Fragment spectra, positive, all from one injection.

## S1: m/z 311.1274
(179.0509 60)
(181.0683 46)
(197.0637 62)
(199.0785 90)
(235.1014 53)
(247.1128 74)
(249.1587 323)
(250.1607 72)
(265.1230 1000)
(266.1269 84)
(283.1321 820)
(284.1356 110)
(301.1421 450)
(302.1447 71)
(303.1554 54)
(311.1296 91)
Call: Ion formula probably C19H19O4+. Estimated probability 0.88. Observed at 114 s.
Peaks: 311.1296 C19H19O4+ precursor | 283.1321 C18H19O3+ (loss of CO) | 265.1230 C18H17O2+ (loss of CH2O2)

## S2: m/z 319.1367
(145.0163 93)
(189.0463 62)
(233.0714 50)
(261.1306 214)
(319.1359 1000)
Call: Ion formula probably C12H24NaO8+. Estimated probability 0.73. Observed at 154 s.
Peaks: 319.1359 C12H24NaO8+ precursor | 261.1306 C10H22NaO6+ (loss of C2H2O2)

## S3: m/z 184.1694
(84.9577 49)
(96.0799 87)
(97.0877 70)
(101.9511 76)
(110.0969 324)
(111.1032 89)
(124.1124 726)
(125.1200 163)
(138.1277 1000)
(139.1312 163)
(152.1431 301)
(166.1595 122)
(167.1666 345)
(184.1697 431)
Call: C11H22NO+; most likely C11H21NO as [M+H]+. No structure assigned. Estimated probability 0.86. Observed at 161 s.
Peaks: 184.1697 C11H22NO+ precursor | 166.1595 C11H20N+ (loss of H2O) | 152.1431 C10H18N+ (loss of CH4O) | 138.1277 C9H16N+ (loss of C2H6O) | 124.1124 C8H14N+ (loss of C3H8O) | 110.0969 C7H12N+ (loss of C4H10O) | 96.0799 C6H10N+ (loss of C5H12O)

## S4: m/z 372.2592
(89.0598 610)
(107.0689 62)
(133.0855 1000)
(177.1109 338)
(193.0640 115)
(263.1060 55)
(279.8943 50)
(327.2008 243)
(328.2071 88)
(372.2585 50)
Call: C16H38NO8+; most likely C16H34O8 as [M+NH4]+. No structure assigned. Likely class: Organooxygen compounds. Estimated probability 0.85. Observed at 168 s.
Chance of each structure for C16H34O8 [M+NH4]+: CCOCCOCCOCCOCCOCCOCCOCCO, p=30% | CCC(O)COCCOCCOCCOCCOCCOCCO, p=5% | something else, p=65%
Peaks: 372.2585 C16H38NO8+ precursor | 327.2008 C14H31O8+ (loss of C2H7N) | 177.1109 C8H17O4+ | 133.0855 C6H13O3+ | 89.0598 C4H9O2+

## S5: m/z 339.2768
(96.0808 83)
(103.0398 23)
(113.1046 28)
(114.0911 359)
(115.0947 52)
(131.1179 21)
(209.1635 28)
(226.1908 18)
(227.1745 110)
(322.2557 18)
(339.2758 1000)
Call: Ion formula probably C18H35N4O2+. Estimated probability 0.89. Observed at 171 s.
Peaks: 339.2758 C18H35N4O2+ precursor | 227.1745 C12H23N2O2+ | 226.1908 C12H24N3O+ | 131.1179 C6H15N2O+ | 114.0911 C6H12NO+ | 96.0808 C6H10N+

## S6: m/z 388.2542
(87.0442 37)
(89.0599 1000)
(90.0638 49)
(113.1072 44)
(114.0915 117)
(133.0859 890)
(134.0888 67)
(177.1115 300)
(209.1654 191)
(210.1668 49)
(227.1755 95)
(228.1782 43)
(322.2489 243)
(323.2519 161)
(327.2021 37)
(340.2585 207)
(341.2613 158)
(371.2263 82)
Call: Likely Octaethylene glycol, OCCOCCOCCOCCOCCOCCOCCOCCO (C16H34O9, [M+NH4]+). Estimated probability 0.88. Observed at 179 s.
Chance of each structure for C16H34O9 [M+NH4]+: Octaethylene glycol, OCCOCCOCCOCCOCCOCCOCCOCCO, p=88% | something else, p=12%
Peaks: 371.2263 C16H35O9+ (loss of NH3) | 177.1115 C8H17O4+ | 133.0859 C6H13O3+ | 89.0599 C4H9O2+

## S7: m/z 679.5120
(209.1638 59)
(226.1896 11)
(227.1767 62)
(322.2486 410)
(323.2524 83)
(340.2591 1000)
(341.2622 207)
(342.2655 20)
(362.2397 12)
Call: Ion formula probably C36H67N6O6+. Estimated probability 0.81. Observed at 181 s.
Peaks: 340.2591 C18H34N3O3+ | 322.2486 C18H32N3O2+ | 209.1638 C12H21N2O+

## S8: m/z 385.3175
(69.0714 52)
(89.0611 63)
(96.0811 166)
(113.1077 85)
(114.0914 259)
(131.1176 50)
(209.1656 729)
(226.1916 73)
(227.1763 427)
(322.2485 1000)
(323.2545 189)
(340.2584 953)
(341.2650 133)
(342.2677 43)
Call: C20H41N4O3+; most likely C20H40N4O3 as [M+H]+. No structure assigned. A better scan would help confirm this. Estimated probability 0.86. Observed at 183 s.
Chance of each structure for C20H40N4O3 [M+H]+: CC(=O)NCCCCCCNC(=O)CCCCC(=O)NCCCCCCN (in silico), p=16% | something else, p=84%
Peaks: 340.2584 C18H34N3O3+ (loss of C2H7N) | 322.2485 C18H32N3O2+ (loss of C2H9NO) | 226.1916 C12H24N3O+ | 209.1656 C12H21N2O+ | 131.1176 C6H15N2O+ | 114.0914 C6H12NO+ | 113.1077 C6H13N2+ | 96.0811 C6H10N+

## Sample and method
Source given for the study: Marine Sediment
Instrument: impact
Method: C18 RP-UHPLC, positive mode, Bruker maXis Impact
Material: marine reef sediment
Extract: 50% methanol
Data set: SEED Sediment Samples Dec 2018
